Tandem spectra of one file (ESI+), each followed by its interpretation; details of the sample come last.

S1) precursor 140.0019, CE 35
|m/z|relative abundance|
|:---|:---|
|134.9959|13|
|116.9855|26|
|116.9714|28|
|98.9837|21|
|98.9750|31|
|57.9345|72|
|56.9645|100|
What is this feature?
Likely inorganic or metal-containing ion. Observed at 11.6 min.

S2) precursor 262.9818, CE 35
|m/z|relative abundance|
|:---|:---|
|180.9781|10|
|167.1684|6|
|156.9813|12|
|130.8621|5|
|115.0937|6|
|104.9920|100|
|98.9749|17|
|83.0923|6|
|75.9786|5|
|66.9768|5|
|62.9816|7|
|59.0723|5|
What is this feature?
Likely inorganic or metal-containing ion. A better scan would help confirm this. Observed at 11.6 min.

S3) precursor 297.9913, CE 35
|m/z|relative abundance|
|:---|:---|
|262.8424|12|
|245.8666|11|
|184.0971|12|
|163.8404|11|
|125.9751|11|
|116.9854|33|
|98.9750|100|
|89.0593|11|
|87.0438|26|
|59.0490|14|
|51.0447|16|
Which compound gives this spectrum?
Likely inorganic or metal-containing ion. A better scan would help confirm this. Observed at 11.6 min.

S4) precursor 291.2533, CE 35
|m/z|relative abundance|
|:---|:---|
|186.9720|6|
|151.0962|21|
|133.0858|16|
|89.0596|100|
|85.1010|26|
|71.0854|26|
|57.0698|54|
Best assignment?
[M+H]+ of C16H34O4; probably 2-[2-(2-decoxyethoxy)ethoxy]ethanol, CCCCCCCCCCOCCOCCOCCO or a near isomer. Likely class: Organooxygen compounds. Observed at 11.6 min.
Ranked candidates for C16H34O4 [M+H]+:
- 2-[2-(2-decoxyethoxy)ethoxy]ethanol, CCCCCCCCCCOCCOCCOCCO (73%)
- other (27%)
Assigned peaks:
- m/z 57.0698 C4H9+
- m/z 71.0854 C5H11+
- m/z 85.1010 C6H13+
- m/z 151.0962 C6H15O4+

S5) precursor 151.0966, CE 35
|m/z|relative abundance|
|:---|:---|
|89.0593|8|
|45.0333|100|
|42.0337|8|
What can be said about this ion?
[M+H]+ of C6H14O4, probably Triethylene glycol, OCCOCCOCCO. Observed at 11.6 min.
Ranked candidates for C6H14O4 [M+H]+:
- Triethylene glycol, OCCOCCOCCO (77%)
- other (23%)
Assigned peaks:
- m/z 45.0333 C2H5O+
- m/z 89.0593 C4H9O2+ (piece *CCOCCO)

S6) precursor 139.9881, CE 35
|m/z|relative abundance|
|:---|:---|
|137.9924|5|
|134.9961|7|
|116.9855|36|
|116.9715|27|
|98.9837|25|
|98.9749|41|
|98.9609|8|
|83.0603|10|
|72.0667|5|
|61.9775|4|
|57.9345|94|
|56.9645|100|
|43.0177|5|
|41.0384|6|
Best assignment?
Likely inorganic or metal-containing ion. The spectrum may be mixed. Observed at 11.6 min.

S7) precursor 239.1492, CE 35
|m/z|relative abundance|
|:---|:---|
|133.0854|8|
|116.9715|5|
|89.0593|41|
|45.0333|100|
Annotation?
[M+H]+ of C10H22O6; probably pentaethylene glycol, OCCOCCOCCOCCOCCO or a near isomer. Likely class: Organooxygen compounds. Observed at 11.6 min.
Ranked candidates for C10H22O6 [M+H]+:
- pentaethylene glycol, OCCOCCOCCOCCOCCO (49%)
- other (51%)
Assigned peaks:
- m/z 45.0333 C2H5O+
- m/z 89.0593 C4H9O2+
- m/z 133.0854 C6H13O3+

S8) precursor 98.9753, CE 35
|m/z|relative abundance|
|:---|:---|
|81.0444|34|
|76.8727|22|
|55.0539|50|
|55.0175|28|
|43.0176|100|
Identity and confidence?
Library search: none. No confident formula. Observed at 11.6 min.

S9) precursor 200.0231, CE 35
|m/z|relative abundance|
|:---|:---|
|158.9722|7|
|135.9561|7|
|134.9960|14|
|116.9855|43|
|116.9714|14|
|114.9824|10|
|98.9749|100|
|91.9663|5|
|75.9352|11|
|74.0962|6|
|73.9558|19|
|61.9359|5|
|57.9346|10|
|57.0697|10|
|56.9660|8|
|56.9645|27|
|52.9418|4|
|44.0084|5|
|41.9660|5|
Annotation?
Likely inorganic or metal-containing ion. Observed at 11.6 min.

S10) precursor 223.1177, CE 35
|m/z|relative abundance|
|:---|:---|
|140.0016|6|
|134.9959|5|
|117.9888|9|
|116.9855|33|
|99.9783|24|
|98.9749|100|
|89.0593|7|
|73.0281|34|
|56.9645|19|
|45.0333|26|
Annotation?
Ion formula probably C9H19O6+. Much of the strong signal is not assigned to this ion. Observed at 11.6 min.

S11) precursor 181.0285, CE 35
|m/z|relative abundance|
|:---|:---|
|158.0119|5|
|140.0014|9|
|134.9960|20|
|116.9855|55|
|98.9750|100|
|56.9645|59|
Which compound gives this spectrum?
Likely inorganic or metal-containing ion. Observed at 11.6 min.

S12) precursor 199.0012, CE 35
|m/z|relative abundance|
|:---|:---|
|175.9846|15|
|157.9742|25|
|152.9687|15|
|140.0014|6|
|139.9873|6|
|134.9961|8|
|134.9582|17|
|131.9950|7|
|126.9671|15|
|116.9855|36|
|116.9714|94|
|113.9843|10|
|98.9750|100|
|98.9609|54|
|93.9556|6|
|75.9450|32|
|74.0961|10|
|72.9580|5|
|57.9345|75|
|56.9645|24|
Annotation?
Likely inorganic or metal-containing ion. Observed at 11.6 min.

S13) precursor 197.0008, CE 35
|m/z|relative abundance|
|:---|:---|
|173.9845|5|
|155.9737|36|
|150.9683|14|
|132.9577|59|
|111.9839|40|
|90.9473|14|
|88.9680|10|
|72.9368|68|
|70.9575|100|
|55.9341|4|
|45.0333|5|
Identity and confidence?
Likely inorganic or metal-containing ion. Observed at 11.6 min.

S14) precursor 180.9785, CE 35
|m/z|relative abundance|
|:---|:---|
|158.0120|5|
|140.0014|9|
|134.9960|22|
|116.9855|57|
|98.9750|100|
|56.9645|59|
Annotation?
Likely inorganic or metal-containing ion. The spectrum may be mixed. Observed at 11.6 min.

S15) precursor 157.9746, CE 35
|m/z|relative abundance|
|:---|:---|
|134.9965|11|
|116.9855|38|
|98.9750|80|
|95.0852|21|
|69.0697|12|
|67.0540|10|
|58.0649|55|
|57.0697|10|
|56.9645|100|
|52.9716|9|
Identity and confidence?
Likely inorganic or metal-containing ion. The spectrum may be mixed. Observed at 11.6 min.

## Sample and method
Source: Homo sapiens
Mass spectrometer: Thermo Orbitrap Fusion Lumos Tribrid
This injection: material: bone marrow serum; clinical group: leukemia, long-term responder to CD19 CAR T therapy; method: HILIC positive; time: day 28 after CAR T infusion; treatment: CD19 CAR T cell therapy; sample source: Bone marrow serum
Data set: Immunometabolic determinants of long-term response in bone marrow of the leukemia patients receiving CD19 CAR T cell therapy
